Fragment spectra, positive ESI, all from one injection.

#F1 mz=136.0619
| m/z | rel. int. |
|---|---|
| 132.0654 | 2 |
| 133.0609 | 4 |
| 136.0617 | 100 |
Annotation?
The ion is C5H6N5+. This scan alone may not settle the call.

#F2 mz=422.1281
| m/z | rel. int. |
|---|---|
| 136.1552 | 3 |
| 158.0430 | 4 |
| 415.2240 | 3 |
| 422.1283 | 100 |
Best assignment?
The ion is C15H21N5NaO8+. Another ion of the same compound would help confirm this.

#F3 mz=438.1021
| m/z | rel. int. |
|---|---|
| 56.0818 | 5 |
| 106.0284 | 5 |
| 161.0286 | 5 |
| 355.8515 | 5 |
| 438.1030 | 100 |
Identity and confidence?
The ion is C15H21KN5O8+. Another ion of the same compound would help confirm this.

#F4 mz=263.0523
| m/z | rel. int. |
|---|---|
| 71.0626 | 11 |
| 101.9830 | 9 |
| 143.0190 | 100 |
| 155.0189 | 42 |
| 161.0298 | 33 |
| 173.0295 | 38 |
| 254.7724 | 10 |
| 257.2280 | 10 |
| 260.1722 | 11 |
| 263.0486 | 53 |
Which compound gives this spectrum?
Ranked ion formulas (unconfirmed): C6H16O9P+ (51% of fragment height).

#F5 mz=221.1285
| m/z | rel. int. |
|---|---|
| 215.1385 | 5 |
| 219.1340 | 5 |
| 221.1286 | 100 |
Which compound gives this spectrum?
The ion is C12H17N2O2+. This scan alone may not settle the call.

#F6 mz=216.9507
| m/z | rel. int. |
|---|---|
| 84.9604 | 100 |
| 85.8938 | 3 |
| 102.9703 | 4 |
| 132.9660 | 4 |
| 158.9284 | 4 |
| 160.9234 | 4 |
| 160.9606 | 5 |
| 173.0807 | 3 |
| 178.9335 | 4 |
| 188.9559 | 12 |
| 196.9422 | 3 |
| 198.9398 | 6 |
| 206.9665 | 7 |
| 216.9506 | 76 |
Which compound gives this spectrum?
Reads as inorganic or metal-containing ion.

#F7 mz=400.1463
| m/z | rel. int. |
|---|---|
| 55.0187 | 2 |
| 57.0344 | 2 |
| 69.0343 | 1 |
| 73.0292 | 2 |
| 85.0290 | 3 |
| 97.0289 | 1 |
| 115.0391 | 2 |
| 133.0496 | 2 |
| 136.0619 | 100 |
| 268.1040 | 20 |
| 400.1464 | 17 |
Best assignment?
Precursor loses C5H8O4 to 268.1040. [M+H]+ of C15H21N5O8; a weak lead is Nc1ncnc2c1ncn2C1OC(COC2OC(CO)C(O)C2O)C(O)C1O or something close to it.
Ranked candidates for C15H21N5O8 [M+H]+: Nc1ncnc2c1ncn2C1OC(COC2OC(CO)C(O)C2O)C(O)C1O (34%) | Nc1ncnc2c1ncn2C1OC(CO)C(OC2OC(CO)C(O)C2O)C1O (18%) | Nc1ncnc2c1ncn2C1OC(CO)C(O)C1OC1OC(CO)C(O)C1O (11%) | Nc1ncnc2c1ncn2C1OC(COC2OCC(O)C(O)C2O)C(O)C1O (4%) | OCC1OC(Nc2ncnc3c2ncn3C2OC(CO)C(O)C2O)C(O)C1O (4%) | not listed (29%)

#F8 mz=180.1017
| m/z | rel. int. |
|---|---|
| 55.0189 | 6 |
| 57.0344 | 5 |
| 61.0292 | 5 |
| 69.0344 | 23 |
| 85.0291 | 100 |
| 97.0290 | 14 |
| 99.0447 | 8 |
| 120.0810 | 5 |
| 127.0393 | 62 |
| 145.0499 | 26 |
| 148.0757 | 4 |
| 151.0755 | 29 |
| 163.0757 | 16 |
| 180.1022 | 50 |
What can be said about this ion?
Precursor loses NH3 to 163.0757. Fragments with one fitting formula: 99.0447 C5H7O2+, 97.0290 C5H5O2+.
